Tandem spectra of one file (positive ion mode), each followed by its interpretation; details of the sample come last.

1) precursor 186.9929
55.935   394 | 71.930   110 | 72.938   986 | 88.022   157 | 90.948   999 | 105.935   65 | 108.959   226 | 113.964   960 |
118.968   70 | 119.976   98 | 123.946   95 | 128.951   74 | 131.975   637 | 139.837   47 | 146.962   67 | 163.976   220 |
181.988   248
Likely inorganic or metal-containing ion. Observed at 10.2 min.

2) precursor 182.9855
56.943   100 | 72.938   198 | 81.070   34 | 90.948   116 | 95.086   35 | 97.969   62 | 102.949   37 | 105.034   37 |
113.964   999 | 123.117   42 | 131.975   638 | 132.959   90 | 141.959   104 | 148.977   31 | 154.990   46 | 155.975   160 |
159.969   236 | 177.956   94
Likely inorganic or metal-containing ion. Observed at 10.2 min.

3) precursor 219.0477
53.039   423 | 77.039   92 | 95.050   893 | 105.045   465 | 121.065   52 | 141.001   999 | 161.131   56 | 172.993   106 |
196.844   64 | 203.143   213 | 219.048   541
[M+H]+ of C12H10O2S, probably Diphenylsulfone, O=S(=O)(c1ccccc1)c1ccccc1. Observed at 10.1 min.
Candidates for C12H10O2S [M+H]+, with the chance of each: Diphenylsulfone, O=S(=O)(c1ccccc1)c1ccccc1, p=89% | none of these, p=11%
Peak formulas, by exact mass: 219.048: C12H11O2S+ (precursor) | 141.001: C6H5O2S+ from *S(=O)(=O)c1ccccc1 | 121.065: C8H9O+ (C4H2OS lost) | 95.050: C6H7O+ (C6H4OS lost) | 77.039: C6H5+ phenyl | 53.039: C4H5+ (C8H6O2S lost)

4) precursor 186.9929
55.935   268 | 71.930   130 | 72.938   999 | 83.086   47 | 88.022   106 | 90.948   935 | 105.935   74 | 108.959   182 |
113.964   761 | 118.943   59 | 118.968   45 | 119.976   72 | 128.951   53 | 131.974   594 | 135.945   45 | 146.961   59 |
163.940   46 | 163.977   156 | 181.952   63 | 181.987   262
Likely inorganic or metal-containing ion. Observed at 10.0 min.

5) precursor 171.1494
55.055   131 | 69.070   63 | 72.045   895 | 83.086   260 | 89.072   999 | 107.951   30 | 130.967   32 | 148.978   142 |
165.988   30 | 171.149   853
Likely formula C9H18N2O ([M+H]+, ion C9H19N2O+). Observed at 10.0 min.
Candidates for C9H18N2O [M+H]+, with the chance of each: 3-Cyclohexyl-1,1-dimethylurea, CN(C)C(=O)NC1CCCCC1, p=24% | none of these, p=76%
Peak formulas, by exact mass: 171.149: C9H19N2O+ (precursor) | 89.072: C3H9N2O+ (C6H10 lost) | 83.086: C6H11+ (C3H8N2O lost) | 72.045: C3H6NO+ (C6H13N lost) | 69.070: C5H9+ (C4H10N2O lost) | 55.055: C4H7+ (C5H12N2O lost)

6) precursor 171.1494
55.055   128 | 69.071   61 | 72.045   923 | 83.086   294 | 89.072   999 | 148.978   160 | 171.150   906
Likely formula C9H18N2O ([M+H]+, ion C9H19N2O+). Observed at 10.2 min.
Candidates for C9H18N2O [M+H]+, with the chance of each: 3-Cyclohexyl-1,1-dimethylurea, CN(C)C(=O)NC1CCCCC1, p=23% | none of these, p=77%
Peak formulas, by exact mass: 171.150: C9H19N2O+ (precursor) | 89.072: C3H9N2O+ (C6H10 lost) | 83.086: C6H11+ (C3H8N2O lost) | 72.045: C3H6NO+ (C6H13N lost) | 69.071: C5H9+ (C4H10N2O lost) | 55.055: C4H7+ (C5H12N2O lost)

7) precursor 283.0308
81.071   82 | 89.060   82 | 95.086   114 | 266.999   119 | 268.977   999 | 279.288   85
Small ions: 81.071 C6H9+. Observed at 10.2 min.

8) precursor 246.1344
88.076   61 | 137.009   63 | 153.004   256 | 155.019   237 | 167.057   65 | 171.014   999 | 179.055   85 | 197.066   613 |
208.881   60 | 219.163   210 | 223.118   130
Small ions: 88.076 C4H10NO+. Observed at 10.0 min.

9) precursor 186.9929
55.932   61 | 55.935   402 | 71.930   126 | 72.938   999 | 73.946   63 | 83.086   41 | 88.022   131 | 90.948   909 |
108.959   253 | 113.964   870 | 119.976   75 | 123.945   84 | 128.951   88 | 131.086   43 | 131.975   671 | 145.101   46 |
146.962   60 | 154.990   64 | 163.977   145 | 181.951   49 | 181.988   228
Likely inorganic or metal-containing ion. Observed at 10.1 min.

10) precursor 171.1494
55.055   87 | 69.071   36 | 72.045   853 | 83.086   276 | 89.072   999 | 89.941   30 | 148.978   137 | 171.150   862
Likely formula C9H18N2O ([M+H]+, ion C9H19N2O+). Observed at 10.1 min.
Candidates for C9H18N2O [M+H]+, with the chance of each: 3-Cyclohexyl-1,1-dimethylurea, CN(C)C(=O)NC1CCCCC1, p=24% | none of these, p=76%
Peak formulas, by exact mass: 171.150: C9H19N2O+ (precursor) | 89.072: C3H9N2O+ (C6H10 lost) | 83.086: C6H11+ (C3H8N2O lost) | 72.045: C3H6NO+ (C6H13N lost) | 55.055: C4H7+ (C5H12N2O lost)

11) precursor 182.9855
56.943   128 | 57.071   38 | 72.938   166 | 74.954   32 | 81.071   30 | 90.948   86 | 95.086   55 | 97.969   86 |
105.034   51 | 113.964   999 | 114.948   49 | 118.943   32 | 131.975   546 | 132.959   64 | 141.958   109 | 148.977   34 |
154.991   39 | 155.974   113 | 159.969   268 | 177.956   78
Likely inorganic or metal-containing ion. Observed at 10.0 min.

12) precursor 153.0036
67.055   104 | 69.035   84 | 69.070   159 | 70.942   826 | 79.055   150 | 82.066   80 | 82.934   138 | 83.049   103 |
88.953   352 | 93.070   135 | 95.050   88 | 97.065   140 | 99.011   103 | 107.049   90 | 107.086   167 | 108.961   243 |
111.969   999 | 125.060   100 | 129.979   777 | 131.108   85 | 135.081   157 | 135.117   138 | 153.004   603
No annotation. Observed at 10.1 min.

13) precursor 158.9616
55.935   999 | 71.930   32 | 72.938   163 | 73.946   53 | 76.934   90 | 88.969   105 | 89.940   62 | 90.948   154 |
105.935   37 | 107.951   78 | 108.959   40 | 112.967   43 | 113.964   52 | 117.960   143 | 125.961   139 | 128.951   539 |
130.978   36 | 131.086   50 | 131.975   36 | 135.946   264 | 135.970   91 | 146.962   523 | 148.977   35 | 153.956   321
Likely inorganic or metal-containing ion. Observed at 10.2 min.

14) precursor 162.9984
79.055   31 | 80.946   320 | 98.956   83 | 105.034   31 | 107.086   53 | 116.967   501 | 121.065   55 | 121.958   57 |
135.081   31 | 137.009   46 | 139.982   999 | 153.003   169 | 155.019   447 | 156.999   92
Likely inorganic or metal-containing ion. Observed at 10.1 min.

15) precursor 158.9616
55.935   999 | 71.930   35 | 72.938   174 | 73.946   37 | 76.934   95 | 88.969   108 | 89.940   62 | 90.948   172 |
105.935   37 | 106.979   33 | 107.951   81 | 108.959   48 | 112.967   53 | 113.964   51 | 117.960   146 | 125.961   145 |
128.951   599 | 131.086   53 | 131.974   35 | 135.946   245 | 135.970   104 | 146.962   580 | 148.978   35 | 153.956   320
Likely inorganic or metal-containing ion. Observed at 10.1 min.

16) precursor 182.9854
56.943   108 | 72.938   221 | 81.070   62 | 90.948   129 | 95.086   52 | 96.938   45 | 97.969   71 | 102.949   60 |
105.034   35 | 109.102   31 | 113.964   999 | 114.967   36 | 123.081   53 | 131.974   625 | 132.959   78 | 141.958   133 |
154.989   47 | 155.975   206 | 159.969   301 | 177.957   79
Likely inorganic or metal-containing ion. Observed at 10.1 min.

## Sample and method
Instrument: Q Exactive HF
Preparation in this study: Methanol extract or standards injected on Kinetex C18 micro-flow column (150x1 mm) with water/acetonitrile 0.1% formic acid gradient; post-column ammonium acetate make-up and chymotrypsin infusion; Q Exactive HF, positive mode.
Sample metadata: run type: pooled QC; method: native setup
Study: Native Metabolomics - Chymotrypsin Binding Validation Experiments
